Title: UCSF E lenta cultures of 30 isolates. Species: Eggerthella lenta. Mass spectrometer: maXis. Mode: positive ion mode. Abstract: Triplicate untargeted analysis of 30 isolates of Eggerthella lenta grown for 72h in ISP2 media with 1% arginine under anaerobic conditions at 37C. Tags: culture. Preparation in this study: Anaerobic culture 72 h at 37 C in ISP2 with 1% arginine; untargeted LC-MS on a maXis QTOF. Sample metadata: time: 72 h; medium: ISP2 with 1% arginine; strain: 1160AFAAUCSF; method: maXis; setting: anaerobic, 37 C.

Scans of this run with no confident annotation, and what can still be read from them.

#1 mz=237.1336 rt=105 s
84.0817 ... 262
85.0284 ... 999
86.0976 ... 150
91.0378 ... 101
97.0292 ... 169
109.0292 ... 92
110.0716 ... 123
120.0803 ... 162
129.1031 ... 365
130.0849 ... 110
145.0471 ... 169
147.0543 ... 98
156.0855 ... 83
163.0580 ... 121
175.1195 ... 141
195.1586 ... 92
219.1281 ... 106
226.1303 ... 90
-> Low-mass fragments fit 129.1031 C6H13N2O+, 120.0803 C8H10N+, 86.0976 C5H12N+, 84.0817 C5H10N+.

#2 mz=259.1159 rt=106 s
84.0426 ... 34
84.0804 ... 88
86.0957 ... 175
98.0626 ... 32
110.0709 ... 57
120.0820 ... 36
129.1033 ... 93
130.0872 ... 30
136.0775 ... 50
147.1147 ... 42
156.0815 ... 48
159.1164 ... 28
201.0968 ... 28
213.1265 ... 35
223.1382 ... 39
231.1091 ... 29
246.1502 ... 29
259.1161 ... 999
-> Losses from the precursor: HCl to 223.1382. Low-mass fragments fit 159.1164 C12H15+, 130.0872 C6H12NO2+, 129.1033 C6H13N2O+, 120.0820 C8H10N+, 110.0709 C5H8N3+, 86.0957 C5H12N+, 84.0804 C5H10N+.

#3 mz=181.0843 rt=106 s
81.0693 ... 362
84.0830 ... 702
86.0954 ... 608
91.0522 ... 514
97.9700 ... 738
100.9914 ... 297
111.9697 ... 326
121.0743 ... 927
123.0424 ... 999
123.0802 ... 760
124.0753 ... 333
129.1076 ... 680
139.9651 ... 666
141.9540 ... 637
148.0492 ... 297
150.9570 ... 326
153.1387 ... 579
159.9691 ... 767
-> Low-mass fragments fit 81.0693 C6H9+.

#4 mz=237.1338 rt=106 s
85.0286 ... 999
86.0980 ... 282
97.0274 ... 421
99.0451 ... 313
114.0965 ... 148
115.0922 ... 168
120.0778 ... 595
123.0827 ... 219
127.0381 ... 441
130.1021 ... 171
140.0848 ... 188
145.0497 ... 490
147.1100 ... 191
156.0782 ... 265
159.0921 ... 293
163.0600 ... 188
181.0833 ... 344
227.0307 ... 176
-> Low-mass fragments fit 159.0921 C10H11N2+.

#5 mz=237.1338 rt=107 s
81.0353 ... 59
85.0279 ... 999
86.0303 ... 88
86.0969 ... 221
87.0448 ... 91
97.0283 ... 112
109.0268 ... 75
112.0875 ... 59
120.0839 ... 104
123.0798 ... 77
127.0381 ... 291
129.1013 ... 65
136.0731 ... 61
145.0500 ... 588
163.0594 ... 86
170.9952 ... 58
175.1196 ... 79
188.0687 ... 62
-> Low-mass fragments fit 87.0448 C4H7O2+, 86.0969 C5H12N+.

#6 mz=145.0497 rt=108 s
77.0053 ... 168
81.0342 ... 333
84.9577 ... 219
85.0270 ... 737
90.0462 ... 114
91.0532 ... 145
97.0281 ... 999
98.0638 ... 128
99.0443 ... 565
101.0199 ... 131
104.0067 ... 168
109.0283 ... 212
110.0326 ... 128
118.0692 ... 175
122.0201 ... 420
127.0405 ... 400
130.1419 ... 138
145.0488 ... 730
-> Composition C6H9O4+; not identified further. This scan alone may not settle the call.

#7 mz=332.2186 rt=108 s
84.0816 ... 283 [C5H10N+]
85.0275 ... 80
86.0960 ... 999 [C5H12N+]
110.0698 ... 138
116.0709 ... 240 [C5H10NO2+]
129.1064 ... 223
136.0776 ... 91
155.0327 ... 86
158.0939 ... 78
185.1652 ... 205 [C10H21N2O+]
199.1832 ... 476
200.1804 ... 95
213.1613 ... 201 [C11H21N2O2+]
219.1318 ... 209
225.0601 ... 82
227.1761 ... 305 [C12H23N2O2+]
228.0706 ... 93
314.2094 ... 108 [C15H28N3O4+ (H2O lost)]
-> Best ion formula, uncertain: C15H30N3O5+.
Structure candidates for C15H29N3O5 [M+H]+, most likely first: Ile-Ile-Ser, CCC(C)C(N)C(=O)NC(C(=O)NC(CO)C(=O)O)C(C)CC, p=14% | Leu-Leu-Ser, CC(C)CC(N)C(=O)NC(CC(C)C)C(=O)NC(CO)C(=O)O, p=12% | Ile-Leu-Ser, CCC(C)C(N)C(=O)NC(CC(C)C)C(=O)NC(CO)C(=O)O, p=9% | Leu-Ile-Ser, CCC(C)C(NC(=O)C(N)CC(C)C)C(=O)NC(CO)C(=O)O, p=7% | Ile-Ser-Ile, CCC(C)C(N)C(=O)NC(CO)C(=O)NC(C(=O)O)C(C)CC, p=6% | other, p=52%

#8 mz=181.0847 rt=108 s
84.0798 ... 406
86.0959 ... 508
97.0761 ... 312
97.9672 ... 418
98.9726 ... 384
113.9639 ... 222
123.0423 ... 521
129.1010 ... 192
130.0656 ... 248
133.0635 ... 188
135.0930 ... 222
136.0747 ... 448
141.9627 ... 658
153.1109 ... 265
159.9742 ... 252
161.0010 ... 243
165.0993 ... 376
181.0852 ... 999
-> Likely inorganic or metal-containing ion. This scan alone may not settle the call.

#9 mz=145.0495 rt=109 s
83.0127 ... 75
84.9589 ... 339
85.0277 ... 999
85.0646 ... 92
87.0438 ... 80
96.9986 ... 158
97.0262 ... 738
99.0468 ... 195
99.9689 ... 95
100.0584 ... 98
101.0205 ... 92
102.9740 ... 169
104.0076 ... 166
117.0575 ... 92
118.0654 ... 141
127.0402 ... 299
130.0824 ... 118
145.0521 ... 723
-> Losses from the precursor: C2H4O2 to 85.0277. Low-mass fragments fit 127.0402 C6H7O3+, 87.0438 C4H7O2+, 85.0277 C4H5O2+, 83.0127 C4H3O2+.

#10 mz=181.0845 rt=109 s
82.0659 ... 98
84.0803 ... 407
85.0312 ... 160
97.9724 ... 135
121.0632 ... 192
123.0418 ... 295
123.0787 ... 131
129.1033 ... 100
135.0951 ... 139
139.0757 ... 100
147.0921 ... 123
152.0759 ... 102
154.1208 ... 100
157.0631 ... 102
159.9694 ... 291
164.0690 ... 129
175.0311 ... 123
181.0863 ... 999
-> Losses from the precursor: C2H4O2 to 121.0632.

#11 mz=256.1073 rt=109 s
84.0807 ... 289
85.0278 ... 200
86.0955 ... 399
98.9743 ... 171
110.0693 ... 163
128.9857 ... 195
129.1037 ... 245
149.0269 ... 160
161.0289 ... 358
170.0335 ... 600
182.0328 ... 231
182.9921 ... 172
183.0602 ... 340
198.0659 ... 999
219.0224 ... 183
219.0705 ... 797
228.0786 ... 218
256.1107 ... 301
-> Best ion formula, uncertain: C14H14N3O2+. May be an in-source fragment.

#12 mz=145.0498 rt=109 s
81.0345 ... 368 [C5H5O+ (CH2O2 + H2O lost)]
84.9609 ... 278
85.0286 ... 999 [C4H5O2+ (C2H4O2 lost)]
86.0315 ... 127
86.9570 ... 102
97.0295 ... 409 [C5H5O2+ (CH4O2 lost)]
98.0279 ... 97
99.0432 ... 366 [C5H7O2+ (CH2O2 lost)]
102.9706 ... 100
104.0083 ... 154
104.0508 ... 90
109.0296 ... 183 [C6H5O2+ (2 H2O lost)]
118.0663 ... 346
127.0395 ... 190 [C6H7O3+ (H2O lost)]
128.0423 ... 97
130.0360 ... 85
134.0099 ... 115
145.0487 ... 292 [C6H9O4+ precursor]
-> Composition C6H9O4+; not identified further. This scan alone may not settle the call.

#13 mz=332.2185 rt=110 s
84.0795 ... 299
86.0967 ... 999 [C5H12N+]
102.0557 ... 123 [C4H8NO2+]
108.1042 ... 102
129.1028 ... 299 [C6H13N2O+]
156.0759 ... 106
175.1140 ... 159
185.1649 ... 354 [C10H21N2O+]
190.0603 ... 115
199.0840 ... 118 [C9H13NO4+•]
199.1809 ... 723 [C11H23N2O+]
200.1844 ... 147
213.1595 ... 349 [C11H21N2O2+]
217.1353 ... 166 [C13H17N2O+]
219.1384 ... 205 [C14H19O2+]
223.0659 ... 190
227.1787 ... 211
330.2027 ... 168
-> Best ion formula, uncertain: C15H30N3O5+.
Structure candidates for C15H29N3O5 [M+H]+, most likely first: Marimastat, CNC(=O)C(NC(=O)C(CC(C)C)C(O)C(=O)NO)C(C)(C)C, p=25% | Ile-Leu-Ser, CCC(C)C(N)C(=O)NC(CC(C)C)C(=O)NC(CO)C(=O)O, p=8% | Leu-Leu-Ser, CC(C)CC(N)C(=O)NC(CC(C)C)C(=O)NC(CO)C(=O)O, p=8% | Ile-Ile-Ser, CCC(C)C(N)C(=O)NC(C(=O)NC(CO)C(=O)O)C(C)CC, p=5% | Ile-Ser-Ile, CCC(C)C(N)C(=O)NC(CO)C(=O)NC(C(=O)O)C(C)CC, p=5% | other, p=49%

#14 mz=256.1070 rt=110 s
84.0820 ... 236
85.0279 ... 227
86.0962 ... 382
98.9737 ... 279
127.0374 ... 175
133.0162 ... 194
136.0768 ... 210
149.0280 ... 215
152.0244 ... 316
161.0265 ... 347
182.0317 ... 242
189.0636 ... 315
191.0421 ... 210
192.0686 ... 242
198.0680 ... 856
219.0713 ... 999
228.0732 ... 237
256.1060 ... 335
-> Best ion formula, uncertain: C14H14N3O2+. May be an in-source fragment.

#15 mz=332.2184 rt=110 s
86.0962 ... 999 [C5H12N+]
102.0535 ... 72
110.0720 ... 79 [C5H8N3+]
112.0841 ... 73
128.1087 ... 78
129.1004 ... 98
132.0804 ... 107 [C9H10N+]
185.1654 ... 239 [C10H21N2O+]
191.0822 ... 71
199.1797 ... 357 [C11H23N2O+]
200.1834 ... 167
213.1579 ... 92
217.1241 ... 93 [C14H17O2+]
223.0483 ... 67
225.0462 ... 82
227.1751 ... 305 [C12H23N2O2+]
228.1806 ... 182
314.2102 ... 109
-> Best ion formula, uncertain: C15H30N3O5+.
Structure candidates for C15H29N3O5 [M+H]+, most likely first: Ile-Leu-Ser, CCC(C)C(N)C(=O)NC(CC(C)C)C(=O)NC(CO)C(=O)O, p=15% | Ile-Val-Thr, CCC(C)C(N)C(=O)NC(C(=O)NC(C(=O)O)C(C)O)C(C)C, p=8% | Leu-Leu-Ser, CC(C)CC(N)C(=O)NC(CC(C)C)C(=O)NC(CO)C(=O)O, p=8% | Ile-Ile-Ser, CCC(C)C(N)C(=O)NC(C(=O)NC(CO)C(=O)O)C(C)CC, p=6% | Leu-Ile-Ser, CCC(C)C(NC(=O)C(N)CC(C)C)C(=O)NC(CO)C(=O)O, p=5% | other, p=58%
